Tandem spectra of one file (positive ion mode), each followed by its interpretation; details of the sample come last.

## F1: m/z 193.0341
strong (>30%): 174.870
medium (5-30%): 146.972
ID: Likely inorganic or metal-containing ion. This scan alone may not settle the call. Eluted at 15.4 min. CE 35.

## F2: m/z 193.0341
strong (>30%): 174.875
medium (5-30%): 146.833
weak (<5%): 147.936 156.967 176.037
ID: Ion formula probably C6H9O7+. Much of the strong signal is not assigned to this ion. Eluted at 15.4 min. CE 35.

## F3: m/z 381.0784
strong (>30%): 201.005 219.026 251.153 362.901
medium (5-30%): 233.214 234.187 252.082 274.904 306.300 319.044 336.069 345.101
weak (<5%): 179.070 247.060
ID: Losses from the precursor: HCl to 345.101, C6H10O5 to 219.026. Eluted at 15.4 min. CE 35.

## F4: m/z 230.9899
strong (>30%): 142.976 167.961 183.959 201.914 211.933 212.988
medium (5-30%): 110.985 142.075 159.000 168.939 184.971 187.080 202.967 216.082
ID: Likely inorganic or metal-containing ion. Eluted at 15.6 min. CE 35.

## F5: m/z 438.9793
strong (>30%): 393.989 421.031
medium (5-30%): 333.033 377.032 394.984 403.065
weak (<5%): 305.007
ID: Likely inorganic or metal-containing ion. This scan alone may not settle the call. Eluted at 15.7 min. CE 35.

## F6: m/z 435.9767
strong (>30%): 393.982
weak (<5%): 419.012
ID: Likely inorganic or metal-containing ion. The spectrum may be mixed. Eluted at 15.7 min. CE 35.

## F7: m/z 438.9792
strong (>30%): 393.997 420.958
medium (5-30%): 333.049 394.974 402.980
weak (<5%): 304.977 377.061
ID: Likely inorganic or metal-containing ion. This scan alone may not settle the call. Eluted at 15.7 min. CE 35.

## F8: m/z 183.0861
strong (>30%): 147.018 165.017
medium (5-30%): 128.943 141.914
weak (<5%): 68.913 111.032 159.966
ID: Ion formula probably C6H15O6+. Much of the strong signal is not assigned to this ion. Eluted at 16.0 min. CE 35.

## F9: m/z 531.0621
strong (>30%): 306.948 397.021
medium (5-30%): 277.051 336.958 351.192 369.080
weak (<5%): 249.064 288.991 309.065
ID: Likely inorganic or metal-containing ion. This scan alone may not settle the call. Eluted at 16.0 min. CE 35.

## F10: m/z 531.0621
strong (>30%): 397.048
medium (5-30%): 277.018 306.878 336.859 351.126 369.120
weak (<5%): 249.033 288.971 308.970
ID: Likely inorganic or metal-containing ion. This scan alone may not settle the call. Eluted at 16.1 min. CE 35.

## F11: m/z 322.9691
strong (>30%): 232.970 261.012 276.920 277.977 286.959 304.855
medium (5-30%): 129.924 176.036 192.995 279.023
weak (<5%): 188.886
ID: Likely inorganic or metal-containing ion. Eluted at 16.2 min. CE 35.

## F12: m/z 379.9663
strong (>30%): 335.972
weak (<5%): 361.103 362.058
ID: Likely inorganic or metal-containing ion. Eluted at 16.4 min. CE 35.

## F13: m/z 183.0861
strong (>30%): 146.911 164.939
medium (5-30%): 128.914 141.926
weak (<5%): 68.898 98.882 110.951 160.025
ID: Ion formula probably C6H15O6+. This scan alone may not settle the call. Much of the strong signal is not assigned to this ion. Eluted at 16.4 min. CE 35.

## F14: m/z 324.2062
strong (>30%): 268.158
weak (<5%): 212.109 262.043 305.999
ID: Formula candidates: C20H26N3O+ 0.20. Eluted at 16.5 min. CE 35.

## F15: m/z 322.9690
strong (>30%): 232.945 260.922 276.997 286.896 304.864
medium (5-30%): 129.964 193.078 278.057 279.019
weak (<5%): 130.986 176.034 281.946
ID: Likely inorganic or metal-containing ion. Eluted at 16.8 min. CE 35.

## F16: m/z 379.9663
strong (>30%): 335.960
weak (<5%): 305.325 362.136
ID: Likely inorganic or metal-containing ion. Eluted at 16.8 min. CE 35.

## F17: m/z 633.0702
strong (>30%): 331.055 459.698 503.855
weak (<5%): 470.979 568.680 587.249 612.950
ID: Likely inorganic or metal-containing ion. Eluted at 17.0 min. CE 35.

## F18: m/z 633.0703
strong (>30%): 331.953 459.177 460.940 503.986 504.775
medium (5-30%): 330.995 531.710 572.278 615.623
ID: Likely inorganic or metal-containing ion. Eluted at 17.2 min. CE 35.

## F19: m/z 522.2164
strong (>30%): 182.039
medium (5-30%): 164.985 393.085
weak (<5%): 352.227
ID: No annotation. Eluted at 17.4 min. CE 35.

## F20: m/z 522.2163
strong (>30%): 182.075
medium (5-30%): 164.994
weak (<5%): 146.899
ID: Not annotated. Eluted at 17.4 min. CE 35.

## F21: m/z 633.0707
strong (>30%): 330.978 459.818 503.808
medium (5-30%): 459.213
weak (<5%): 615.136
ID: Likely inorganic or metal-containing ion. Eluted at 17.5 min. CE 35.

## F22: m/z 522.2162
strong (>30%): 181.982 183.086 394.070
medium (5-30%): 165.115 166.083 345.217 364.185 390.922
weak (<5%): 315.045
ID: No annotation. Eluted at 17.6 min. CE 35.

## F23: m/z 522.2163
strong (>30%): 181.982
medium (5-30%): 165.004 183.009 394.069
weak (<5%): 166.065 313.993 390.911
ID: Not annotated. Eluted at 18.0 min. CE 35.

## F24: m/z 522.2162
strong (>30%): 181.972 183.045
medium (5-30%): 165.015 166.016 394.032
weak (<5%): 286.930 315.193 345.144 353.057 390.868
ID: Formula candidates: C18H42N3O8P2S+ 0.30. Eluted at 18.4 min. CE 35.

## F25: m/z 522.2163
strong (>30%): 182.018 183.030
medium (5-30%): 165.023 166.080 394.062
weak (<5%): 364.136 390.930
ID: Unknown. Eluted at 18.5 min. CE 35.

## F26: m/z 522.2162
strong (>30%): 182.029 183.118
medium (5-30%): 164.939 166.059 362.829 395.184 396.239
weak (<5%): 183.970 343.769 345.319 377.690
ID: Formula candidates: C18H42N3O8P2S+ 0.28. Eluted at 18.9 min. CE 35.

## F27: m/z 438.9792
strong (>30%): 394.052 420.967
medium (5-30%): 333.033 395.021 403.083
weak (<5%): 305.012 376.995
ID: Likely inorganic or metal-containing ion. This scan alone may not settle the call. Eluted at 20.4 min. CE 35.

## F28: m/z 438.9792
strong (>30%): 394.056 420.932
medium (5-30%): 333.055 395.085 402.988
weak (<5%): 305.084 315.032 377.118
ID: Likely inorganic or metal-containing ion. This scan alone may not settle the call. Eluted at 20.4 min. CE 35.

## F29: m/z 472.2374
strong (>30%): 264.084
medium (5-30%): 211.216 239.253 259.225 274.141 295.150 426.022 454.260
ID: No annotation. Eluted at 20.4 min. CE 35.

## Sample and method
Listed for the study as a whole: Petroselinum crispum, blank sample
Mass spectrometer: LTQ-FT (Thermo Fisher Scientific)
This injection: organism: Petroselinum crispum; tissue: root; treatment: cultivation shelf grown
Project: LC-MS analysis of parsley
